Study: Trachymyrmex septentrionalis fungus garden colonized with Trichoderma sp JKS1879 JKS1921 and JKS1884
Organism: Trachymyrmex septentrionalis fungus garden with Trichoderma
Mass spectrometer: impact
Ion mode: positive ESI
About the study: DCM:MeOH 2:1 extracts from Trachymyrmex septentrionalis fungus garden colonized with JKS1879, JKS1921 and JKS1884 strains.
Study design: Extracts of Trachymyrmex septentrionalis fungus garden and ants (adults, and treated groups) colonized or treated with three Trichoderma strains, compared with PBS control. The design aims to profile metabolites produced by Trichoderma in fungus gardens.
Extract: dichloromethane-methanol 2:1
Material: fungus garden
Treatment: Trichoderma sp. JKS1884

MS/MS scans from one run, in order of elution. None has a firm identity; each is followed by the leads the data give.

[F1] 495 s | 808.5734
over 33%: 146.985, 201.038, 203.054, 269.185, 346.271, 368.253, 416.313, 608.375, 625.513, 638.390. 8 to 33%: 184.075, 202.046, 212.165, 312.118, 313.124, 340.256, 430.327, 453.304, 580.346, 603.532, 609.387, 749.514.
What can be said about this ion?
Not annotated.

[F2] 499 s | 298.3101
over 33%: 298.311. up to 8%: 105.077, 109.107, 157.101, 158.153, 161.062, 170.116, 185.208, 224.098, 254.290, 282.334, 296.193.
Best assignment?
Ion formula probably C19H40NO+.

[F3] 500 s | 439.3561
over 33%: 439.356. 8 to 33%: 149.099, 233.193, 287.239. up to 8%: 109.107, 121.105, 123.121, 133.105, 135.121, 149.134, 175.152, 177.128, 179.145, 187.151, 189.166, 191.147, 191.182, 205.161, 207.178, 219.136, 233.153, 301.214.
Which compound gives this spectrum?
Likely formula C30H46O2 ([M+H]+, ion C30H47O2+).

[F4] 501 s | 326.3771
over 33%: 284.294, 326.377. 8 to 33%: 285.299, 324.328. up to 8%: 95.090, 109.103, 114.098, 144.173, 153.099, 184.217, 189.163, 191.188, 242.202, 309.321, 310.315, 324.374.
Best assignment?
Ion formula probably C22H48N+. A better scan would help confirm this.

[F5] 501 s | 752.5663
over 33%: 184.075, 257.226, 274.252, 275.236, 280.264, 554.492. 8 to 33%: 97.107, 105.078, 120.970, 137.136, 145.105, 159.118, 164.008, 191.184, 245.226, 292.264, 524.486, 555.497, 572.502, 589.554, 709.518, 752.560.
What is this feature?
By mass alone: 159.118 C12H15+.

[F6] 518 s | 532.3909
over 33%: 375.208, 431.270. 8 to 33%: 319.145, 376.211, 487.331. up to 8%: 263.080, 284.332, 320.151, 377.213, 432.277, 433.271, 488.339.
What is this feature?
Ion formula probably C32H55NO3P+. A better scan would help confirm this.

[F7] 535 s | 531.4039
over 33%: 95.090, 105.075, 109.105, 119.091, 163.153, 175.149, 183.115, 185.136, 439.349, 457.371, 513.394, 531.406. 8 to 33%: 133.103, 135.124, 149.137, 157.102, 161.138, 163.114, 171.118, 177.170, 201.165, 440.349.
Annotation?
The ion is C33H55O5+. Some main peaks are unassigned, so the spectrum may be mixed.

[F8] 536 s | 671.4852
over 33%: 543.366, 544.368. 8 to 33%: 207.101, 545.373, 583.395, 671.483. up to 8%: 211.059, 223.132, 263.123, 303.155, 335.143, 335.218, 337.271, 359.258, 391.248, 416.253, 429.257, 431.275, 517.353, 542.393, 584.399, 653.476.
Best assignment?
No confident match or formula.

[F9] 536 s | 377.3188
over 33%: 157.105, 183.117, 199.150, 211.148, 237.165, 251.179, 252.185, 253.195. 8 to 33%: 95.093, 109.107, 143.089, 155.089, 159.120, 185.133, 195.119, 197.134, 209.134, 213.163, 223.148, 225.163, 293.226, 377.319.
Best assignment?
Ion formula probably C28H41+. Confidence 0.73.
Chance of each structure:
  CC(C)C(C)C=CC(C)C1CC=C2C3=C(CCC21C)C1(C)CCC(O)CC1=CC3 as [M+H-H2O]+: 8%
  CC(C)C(C)C=CC(C)C1CCC2C3=CC=C4C=CCCC4(C)C3=CCC21C as [M+H]+: 7%
  other: 85%
Fragment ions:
  183.117 C14H15+
  185.133 C14H17+
  195.119 C15H15+
  197.134 C15H17+
  199.150 C15H19+
  209.134 C16H17+
  211.148 C16H19+
  223.148 C17H19+
  237.165 C18H21+
  251.179 C19H23+
  253.195 C19H25+
  293.226 C22H29+
  377.319 C28H41+ precursor

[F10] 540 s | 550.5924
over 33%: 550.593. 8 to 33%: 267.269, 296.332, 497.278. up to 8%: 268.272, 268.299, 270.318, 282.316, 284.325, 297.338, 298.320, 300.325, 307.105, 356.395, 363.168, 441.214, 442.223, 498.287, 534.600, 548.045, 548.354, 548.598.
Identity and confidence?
Ion formula probably C37H76NO+. A better scan would help confirm this.

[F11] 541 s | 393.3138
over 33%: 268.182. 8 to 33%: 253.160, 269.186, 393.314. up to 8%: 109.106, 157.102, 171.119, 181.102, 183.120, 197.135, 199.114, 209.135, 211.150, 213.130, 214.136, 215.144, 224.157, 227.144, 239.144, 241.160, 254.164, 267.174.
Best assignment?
Ion formula probably C28H41O+. A better scan would help confirm this. Confidence 0.84.
Chance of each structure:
  Ergosta-4,6,8(14),22-tetraen-3-one, CC(C)C(C)C=CC(C)C1CCC2=C3C=CC4=CC(=O)CCC4(C)C3CCC21C as [M+H]+: 18%
  Ergosterol peroxide, CC(C)C(C)C=CC(C)C1CCC2C1(C)CCC1C23C=CC2(CC(O)CCC12C)OO3 as [M+H-2H2O]+: 15%
  other: 67%
Fragment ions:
  197.135 C15H17+
  211.150 C16H19+
  215.144 C15H19O+
  241.160 C17H21O+
  253.160 C18H21O+
  267.174 C19H23O+
  268.182 C19H24O+•
  393.314 C28H41O+ precursor

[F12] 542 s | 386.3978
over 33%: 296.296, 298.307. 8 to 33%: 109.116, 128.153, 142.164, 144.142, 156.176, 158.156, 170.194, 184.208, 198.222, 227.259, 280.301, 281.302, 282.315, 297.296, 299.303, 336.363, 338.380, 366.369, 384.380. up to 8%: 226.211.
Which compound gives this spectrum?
Ion formula probably C24H52NO2+. A better scan would help confirm this. Some main peaks are unassigned, so the spectrum may be mixed.

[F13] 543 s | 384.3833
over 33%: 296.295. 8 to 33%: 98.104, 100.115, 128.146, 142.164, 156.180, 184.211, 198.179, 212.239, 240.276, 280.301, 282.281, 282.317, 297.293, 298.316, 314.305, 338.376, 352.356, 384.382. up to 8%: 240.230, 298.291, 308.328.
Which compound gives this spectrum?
The ion is C24H50NO2+. A better scan would help confirm this. Confidence 0.91.
Fragment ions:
  212.239 C14H30N+
  280.301 C19H38N+
  282.281 C18H36NO+
  282.317 C19H40N+
  296.295 C19H38NO+
  314.305 C19H40NO2+
  384.382 C24H50NO2+ precursor

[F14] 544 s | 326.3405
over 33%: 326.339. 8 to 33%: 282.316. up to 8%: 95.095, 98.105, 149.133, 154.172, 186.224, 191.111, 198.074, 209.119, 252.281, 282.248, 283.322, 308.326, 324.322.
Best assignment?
Ranked ion formulas (unconfirmed): C21H44NO+ 0.44.

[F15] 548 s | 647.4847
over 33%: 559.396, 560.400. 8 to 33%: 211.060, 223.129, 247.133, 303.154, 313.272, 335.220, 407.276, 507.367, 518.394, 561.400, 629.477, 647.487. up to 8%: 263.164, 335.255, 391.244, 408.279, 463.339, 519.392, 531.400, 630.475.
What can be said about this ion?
Neutral losses: H2O to 629.477.

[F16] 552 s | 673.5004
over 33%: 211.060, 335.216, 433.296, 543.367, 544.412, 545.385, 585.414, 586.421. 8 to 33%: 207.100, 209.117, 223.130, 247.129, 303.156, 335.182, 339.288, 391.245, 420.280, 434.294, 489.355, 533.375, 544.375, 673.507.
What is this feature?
No confident match or formula.

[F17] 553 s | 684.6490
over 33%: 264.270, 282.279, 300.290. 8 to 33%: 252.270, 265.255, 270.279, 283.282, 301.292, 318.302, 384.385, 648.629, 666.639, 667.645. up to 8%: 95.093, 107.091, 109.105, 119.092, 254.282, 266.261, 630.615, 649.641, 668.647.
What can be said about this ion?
A weak lead: Cer 42:0;O4, C42H85NO5, [M+H]+. Confidence 0.53.
Fragment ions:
  252.270 C17H34N+
  264.270 C18H34N+
  265.255 C18H33O+
  270.279 C17H36NO+
  282.279 C18H36NO+
  300.290 C18H38NO2+
  318.302 C18H40NO3+
  384.385 C24H50NO2+
  648.629 C42H82NO3+
  666.639 C42H84NO4+

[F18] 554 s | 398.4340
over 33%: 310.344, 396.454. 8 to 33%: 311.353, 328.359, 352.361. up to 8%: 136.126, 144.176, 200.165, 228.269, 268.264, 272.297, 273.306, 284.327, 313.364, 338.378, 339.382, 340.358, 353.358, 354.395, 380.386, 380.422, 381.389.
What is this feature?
Ion formula probably C26H56NO+.

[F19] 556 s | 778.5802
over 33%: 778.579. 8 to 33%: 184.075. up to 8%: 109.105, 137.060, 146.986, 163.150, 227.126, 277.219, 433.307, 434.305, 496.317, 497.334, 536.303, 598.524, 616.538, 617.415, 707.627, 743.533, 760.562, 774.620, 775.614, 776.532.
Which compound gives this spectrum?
By mass alone: 163.150 C12H19+.

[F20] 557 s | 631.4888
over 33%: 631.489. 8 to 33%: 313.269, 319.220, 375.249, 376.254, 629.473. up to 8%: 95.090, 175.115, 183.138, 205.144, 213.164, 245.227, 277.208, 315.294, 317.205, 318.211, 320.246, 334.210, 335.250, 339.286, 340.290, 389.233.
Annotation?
The ion is C37H68NaO6+. A better scan would help confirm this.

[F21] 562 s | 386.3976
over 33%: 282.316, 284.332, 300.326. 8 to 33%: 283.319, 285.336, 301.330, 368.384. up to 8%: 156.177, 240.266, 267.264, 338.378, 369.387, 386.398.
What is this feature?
Likely formula C24H51NO2 ([M+H]+, ion C24H52NO2+). Confidence 0.72.
Fragment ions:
  282.316 C19H40N+
  284.332 C19H42N+
  300.326 C19H42NO+
  386.398 C24H52NO2+ precursor

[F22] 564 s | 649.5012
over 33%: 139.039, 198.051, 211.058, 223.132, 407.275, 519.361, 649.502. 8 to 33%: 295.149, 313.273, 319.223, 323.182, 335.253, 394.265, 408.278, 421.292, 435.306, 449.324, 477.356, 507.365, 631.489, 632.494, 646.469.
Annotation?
Ion formula probably C37H70NaO7+.
Fragment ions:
  211.058 C8H12NaO5+
  223.132 C11H20NaO3+
  313.273 C19H37O3+
  421.292 C23H42NaO5+
  449.324 C25H46NaO5+
  477.356 C27H50NaO5+
  507.365 C28H52NaO6+
  631.489 C37H68NaO6+
  649.502 C37H70NaO7+ precursor
